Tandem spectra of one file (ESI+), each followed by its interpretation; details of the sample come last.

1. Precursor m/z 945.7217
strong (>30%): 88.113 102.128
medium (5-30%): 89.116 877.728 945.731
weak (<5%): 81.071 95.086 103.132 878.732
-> Small ions: 102.128 C6H16N+, 88.113 C5H14N+. Formula: undetermined. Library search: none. It comes off at 979 s.

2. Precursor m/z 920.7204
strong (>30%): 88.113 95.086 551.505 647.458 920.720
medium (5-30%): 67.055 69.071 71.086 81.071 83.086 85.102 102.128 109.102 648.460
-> Small ions: 109.102 C8H13+, 102.128 C6H16N+, 95.086 C7H11+, 88.113 C5H14N+, 85.102 C6H13+, 83.086 C6H11+, 81.071 C6H9+, 71.086 C5H11+, 69.071 C5H9+, 67.055 C5H7+. Formula: undetermined. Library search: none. It comes off at 983 s.

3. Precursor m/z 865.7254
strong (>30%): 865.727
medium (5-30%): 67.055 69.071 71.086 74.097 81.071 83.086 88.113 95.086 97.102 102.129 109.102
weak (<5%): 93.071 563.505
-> Ion C54H98NaO6+, likely [M+Na]+ of C54H98O6; structure open. Class: Glycerolipids. It comes off at 978 s.
Peaks:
- 865.727 precursor
- 109.102 C8H13+
- 97.102 C7H13+
- 95.086 C7H11+
- 93.071 C7H9+
- 83.086 C6H11+
- 81.071 C6H9+
- 71.086 C5H11+
- 69.071 C5H9+
- 67.055 C5H7+

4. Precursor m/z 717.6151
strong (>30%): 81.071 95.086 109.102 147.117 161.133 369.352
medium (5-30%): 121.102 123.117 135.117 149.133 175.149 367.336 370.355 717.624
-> Small ions: 161.133 C12H17+, 147.117 C11H15+, 135.117 C10H15+, 123.117 C9H15+, 121.102 C9H13+, 109.102 C8H13+, 95.086 C7H11+, 81.071 C6H9+. Candidate ion formulas, none certain: C49H81O3+ (score 0.12, explains 96%). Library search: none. It comes off at 979 s.

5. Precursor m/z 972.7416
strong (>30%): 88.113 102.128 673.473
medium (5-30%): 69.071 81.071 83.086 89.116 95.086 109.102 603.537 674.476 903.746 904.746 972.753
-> Small ions: 109.102 C8H13+, 102.128 C6H16N+, 95.086 C7H11+, 88.113 C5H14N+, 83.086 C6H11+, 81.071 C6H9+, 69.071 C5H9+. Formula: undetermined. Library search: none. It comes off at 984 s.

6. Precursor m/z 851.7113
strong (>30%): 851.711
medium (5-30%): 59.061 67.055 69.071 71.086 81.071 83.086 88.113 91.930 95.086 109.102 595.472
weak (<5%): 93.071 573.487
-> Ion C53H96NaO6+, likely [M+Na]+ of C53H96O6; structure open. It comes off at 976 s.
Peaks:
- 851.711 precursor
- 595.472 C37H64NaO4+
- 109.102 C8H13+
- 95.086 C7H11+
- 93.071 C7H9+
- 83.086 C6H11+
- 81.071 C6H9+
- 71.086 C5H11+
- 69.071 C5H9+
- 67.055 C5H7+

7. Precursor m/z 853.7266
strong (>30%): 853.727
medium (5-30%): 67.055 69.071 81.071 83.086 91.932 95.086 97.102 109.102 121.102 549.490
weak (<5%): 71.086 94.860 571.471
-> Best ion formula, uncertain: C53H98NaO6+. It comes off at 985 s.
Peaks:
- 853.727 precursor
- 121.102 C9H13+
- 109.102 C8H13+
- 97.102 C7H13+
- 95.086 C7H11+
- 83.086 C6H11+
- 81.071 C6H9+
- 71.086 C5H11+
- 69.071 C5H9+
- 67.055 C5H7+

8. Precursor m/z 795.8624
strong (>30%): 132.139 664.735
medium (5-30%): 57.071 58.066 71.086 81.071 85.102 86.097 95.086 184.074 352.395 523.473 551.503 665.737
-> Small ions: 132.139 C7H18NO+, 95.086 C7H11+, 86.097 C5H12N+, 85.102 C6H13+, 81.071 C6H9+, 71.086 C5H11+, 58.066 C3H8N+, 57.071 C4H9+. Formula: undetermined. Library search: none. It comes off at 979 s.

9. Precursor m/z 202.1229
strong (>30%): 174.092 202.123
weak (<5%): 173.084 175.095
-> Tentatively 6-ethoxy-2,4-dimethylquinoline, CCOc1ccc2nc(C)cc(C)c2c1 (C13H15NO, [M+H]+). It comes off at 983 s.
Peaks:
- 202.123 precursor
- 174.092 C11H12NO+ (loss of C2H4)
Ranked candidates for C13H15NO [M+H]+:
- 6-ethoxy-2,4-dimethylquinoline, CCOc1ccc2nc(C)cc(C)c2c1 (0.66)
- something else (0.34)

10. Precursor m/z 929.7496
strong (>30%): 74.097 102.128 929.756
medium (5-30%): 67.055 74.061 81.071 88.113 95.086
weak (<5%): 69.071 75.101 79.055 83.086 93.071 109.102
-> Best ion formula, uncertain: C59H102NaO6+. Much of the strong signal is not assigned to this ion. It comes off at 976 s.

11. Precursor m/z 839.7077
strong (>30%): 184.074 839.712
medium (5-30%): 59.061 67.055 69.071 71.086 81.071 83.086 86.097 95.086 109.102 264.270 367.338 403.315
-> Small ions: 109.102 C8H13+, 95.086 C7H11+, 86.097 C5H12N+, 83.086 C6H11+, 81.071 C6H9+, 71.086 C5H11+, 69.071 C5H9+, 67.055 C5H7+, 59.061 C2H7N2+. Formula: undetermined. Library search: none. It comes off at 981 s.

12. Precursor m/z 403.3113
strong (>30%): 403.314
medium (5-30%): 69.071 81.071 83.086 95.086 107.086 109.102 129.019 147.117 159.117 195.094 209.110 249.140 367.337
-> Losses from the precursor: HCl to 367.337. Small ions: 159.117 C12H15+, 109.102 C8H13+, 107.086 C8H11+, 95.086 C7H11+, 83.086 C6H11+, 81.071 C6H9+, 69.071 C5H9+. Candidate ion formulas, none certain: C28H39N2+ (score 0.45, explains 89%). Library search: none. It comes off at 984 s.

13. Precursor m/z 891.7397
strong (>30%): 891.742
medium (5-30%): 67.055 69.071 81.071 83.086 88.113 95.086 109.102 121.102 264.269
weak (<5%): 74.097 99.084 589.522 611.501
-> Best ion formula, uncertain: C56H100NaO6+. It comes off at 980 s.
Peaks:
- 891.742 precursor
- 611.501 C38H68NaO4+
- 121.102 C9H13+
- 109.102 C8H13+
- 95.086 C7H11+
- 83.086 C6H11+
- 81.071 C6H9+
- 69.071 C5H9+
- 67.055 C5H7+

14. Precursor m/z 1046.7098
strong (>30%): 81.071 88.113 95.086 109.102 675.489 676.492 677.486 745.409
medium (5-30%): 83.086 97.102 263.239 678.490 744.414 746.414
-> Small ions: 109.102 C8H13+, 97.102 C7H13+, 95.086 C7H11+, 88.113 C5H14N+, 83.086 C6H11+, 81.071 C6H9+. Formula: undetermined. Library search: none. It comes off at 983 s.

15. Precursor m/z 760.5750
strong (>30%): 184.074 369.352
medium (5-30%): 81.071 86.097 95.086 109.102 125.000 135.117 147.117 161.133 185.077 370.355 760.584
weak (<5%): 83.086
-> Small ions: 147.117 C11H15+, 135.117 C10H15+, 109.102 C8H13+, 95.086 C7H11+, 86.097 C5H12N+, 81.071 C6H9+. Formula: undetermined. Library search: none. It comes off at 982 s.

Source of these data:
Organism or sample type: Homo sapiens
Instrument: Q-Exactive
Preparation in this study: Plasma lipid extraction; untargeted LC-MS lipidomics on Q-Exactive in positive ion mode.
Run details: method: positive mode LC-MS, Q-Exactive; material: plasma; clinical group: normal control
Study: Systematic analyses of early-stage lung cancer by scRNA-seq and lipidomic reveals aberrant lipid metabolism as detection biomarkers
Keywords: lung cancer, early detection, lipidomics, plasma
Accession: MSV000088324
